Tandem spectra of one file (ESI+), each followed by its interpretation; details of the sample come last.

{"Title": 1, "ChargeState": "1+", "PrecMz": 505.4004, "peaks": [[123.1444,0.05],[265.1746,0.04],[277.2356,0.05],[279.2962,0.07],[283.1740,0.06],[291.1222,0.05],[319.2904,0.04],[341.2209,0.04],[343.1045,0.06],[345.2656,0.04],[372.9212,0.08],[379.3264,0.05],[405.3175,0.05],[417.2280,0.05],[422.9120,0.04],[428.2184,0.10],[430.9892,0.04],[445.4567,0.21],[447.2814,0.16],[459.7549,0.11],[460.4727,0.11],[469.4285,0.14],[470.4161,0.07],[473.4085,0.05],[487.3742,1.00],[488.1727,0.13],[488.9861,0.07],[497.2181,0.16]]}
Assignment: Ion formula probably C30H53N2O4+. A better scan would help confirm this. Much of the strong signal is not assigned to this ion. tR 77.7 min.

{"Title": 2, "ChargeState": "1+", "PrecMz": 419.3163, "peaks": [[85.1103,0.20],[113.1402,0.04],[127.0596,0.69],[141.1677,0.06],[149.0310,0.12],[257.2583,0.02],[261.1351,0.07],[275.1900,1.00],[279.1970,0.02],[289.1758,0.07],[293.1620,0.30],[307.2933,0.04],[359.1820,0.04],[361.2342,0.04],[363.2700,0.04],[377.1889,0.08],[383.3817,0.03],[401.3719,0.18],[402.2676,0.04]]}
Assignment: Ion formula C26H43O4+; adduct and structure open. A better scan would help confirm this. Much of the strong signal is not assigned to this ion. tR 77.9 min.

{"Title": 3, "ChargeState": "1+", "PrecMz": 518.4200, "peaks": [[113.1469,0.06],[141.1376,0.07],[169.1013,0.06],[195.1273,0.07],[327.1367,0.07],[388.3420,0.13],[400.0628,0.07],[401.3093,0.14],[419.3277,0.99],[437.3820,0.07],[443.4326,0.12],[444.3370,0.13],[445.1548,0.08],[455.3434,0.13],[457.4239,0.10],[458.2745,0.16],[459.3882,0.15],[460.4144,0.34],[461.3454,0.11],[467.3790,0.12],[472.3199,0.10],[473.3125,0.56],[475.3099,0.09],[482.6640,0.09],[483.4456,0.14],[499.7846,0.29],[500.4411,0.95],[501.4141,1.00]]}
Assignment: Ion formula probably C32H56NO4+. tR 77.9 min.

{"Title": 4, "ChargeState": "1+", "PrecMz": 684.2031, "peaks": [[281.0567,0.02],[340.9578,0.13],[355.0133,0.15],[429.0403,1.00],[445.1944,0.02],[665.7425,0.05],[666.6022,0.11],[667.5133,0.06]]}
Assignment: Reads as siloxane background ion. A better scan would help confirm this. Estimated probability 0.93. tR 78.0 min.

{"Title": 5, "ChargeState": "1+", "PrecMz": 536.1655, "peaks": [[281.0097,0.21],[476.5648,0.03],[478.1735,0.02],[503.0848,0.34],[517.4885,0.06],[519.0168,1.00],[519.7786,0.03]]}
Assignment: Reads as siloxane background ion. A better scan would help confirm this. Estimated probability 0.93. tR 78.2 min.

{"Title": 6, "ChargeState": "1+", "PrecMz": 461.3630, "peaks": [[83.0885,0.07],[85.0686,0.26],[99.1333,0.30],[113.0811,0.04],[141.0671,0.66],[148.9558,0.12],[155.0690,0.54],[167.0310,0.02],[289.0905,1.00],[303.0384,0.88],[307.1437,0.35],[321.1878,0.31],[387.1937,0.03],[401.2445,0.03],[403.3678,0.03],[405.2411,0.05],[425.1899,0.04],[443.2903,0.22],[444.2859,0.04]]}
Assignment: Ion formula C29H49O4+; adduct and structure open. A better scan would help confirm this. Much of the strong signal is not assigned to this ion. tR 77.7 min.

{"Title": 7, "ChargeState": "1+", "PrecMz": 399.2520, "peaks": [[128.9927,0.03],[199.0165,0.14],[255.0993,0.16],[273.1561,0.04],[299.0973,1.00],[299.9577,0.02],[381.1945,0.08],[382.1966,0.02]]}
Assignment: Ion formula C18H40O7P+; adduct and structure open. A better scan would help confirm this. Much of the strong signal is not assigned to this ion. tR 78.1 min.

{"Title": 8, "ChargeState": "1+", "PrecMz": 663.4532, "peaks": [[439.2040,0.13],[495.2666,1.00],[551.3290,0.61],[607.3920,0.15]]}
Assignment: Likely Tris(2,4-di-tert-butylphenyl)phosphate, CC(C)(C)c1ccc(OP(=O)(Oc2ccc(C(C)(C)C)cc2C(C)(C)C)Oc2ccc(C(C)(C)C)cc2C(C)(C)C)c(C(C)(C)C)c1 (C42H63O4P, [M+H]+). Estimated probability 0.80. tR 77.8 min.
Annotated peaks: 607.3920 = C38H56O4P+ (loss of C4H8) | 551.3290 = C34H48O4P+ | 495.2666 = C30H40O4P+ | 439.2040 = C26H32O4P+
Candidates for C42H63O4P [M+H]+, with the chance of each: 0.80 Tris(2,4-di-tert-butylphenyl)phosphate, CC(C)(C)c1ccc(OP(=O)(Oc2ccc(C(C)(C)C)cc2C(C)(C)C)Oc2ccc(C(C)(C)C)cc2C(C)(C)C)c(C(C)(C)C)c1 | 0.04 tris(3,5-ditert-butylphenyl) phosphate, CC(C)(C)c1cc(OP(=O)(Oc2cc(C(C)(C)C)cc(C(C)(C)C)c2)Oc2cc(C(C)(C)C)cc(C(C)(C)C)c2)cc(C(C)(C)C)c1 | 0.16 not listed

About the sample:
Organism or sample type: Mus musculus
Mass spectrometer: LTQ Orbitrap Velos
Treatment: mock infection (PBS)
Method: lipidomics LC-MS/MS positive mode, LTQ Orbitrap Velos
Time: 2 days
Material: lung
Project: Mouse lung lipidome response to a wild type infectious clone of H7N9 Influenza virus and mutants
Keywords: omics, lipidomics, H7N9
